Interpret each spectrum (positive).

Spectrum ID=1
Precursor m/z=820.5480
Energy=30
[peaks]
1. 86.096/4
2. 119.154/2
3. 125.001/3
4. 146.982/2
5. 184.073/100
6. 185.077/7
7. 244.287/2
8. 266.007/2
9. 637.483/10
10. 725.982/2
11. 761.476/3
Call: Likely the lipid PC 38:7;O (C46H78NO9P, [M+H]+). Confidence 0.87. Observed at 6.4 min.
Assigned peaks: 637.483 = C41H65O5+; 184.073 = C5H15NO4P+

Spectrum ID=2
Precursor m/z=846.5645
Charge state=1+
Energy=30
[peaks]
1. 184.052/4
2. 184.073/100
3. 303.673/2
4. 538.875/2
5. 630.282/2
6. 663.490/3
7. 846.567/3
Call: Tentatively the lipid PC 40:8;O (C48H80NO9P, [M+H]+). Confidence 0.65. Observed at 6.4 min.
Assigned peaks: 846.567 = C48H81NO9P+ (precursor); 184.073 = C5H15NO4P+

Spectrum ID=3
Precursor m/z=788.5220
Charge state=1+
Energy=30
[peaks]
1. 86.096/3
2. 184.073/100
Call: Tentative composition C45H75NO8P+. Observed at 6.4 min.
Assigned peaks: 184.073 = C5H15NO4P+

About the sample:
Source: Caenorhabditis elegans
Instrument: Thermo Orbitrap ID-X Tribrid
Medium: NGM plates with OP50, 51 mM NaCl
Material: whole worms (day 1 adults)
Method: positive mode lipidomics, C18
Time: day 1 adult
Genotype: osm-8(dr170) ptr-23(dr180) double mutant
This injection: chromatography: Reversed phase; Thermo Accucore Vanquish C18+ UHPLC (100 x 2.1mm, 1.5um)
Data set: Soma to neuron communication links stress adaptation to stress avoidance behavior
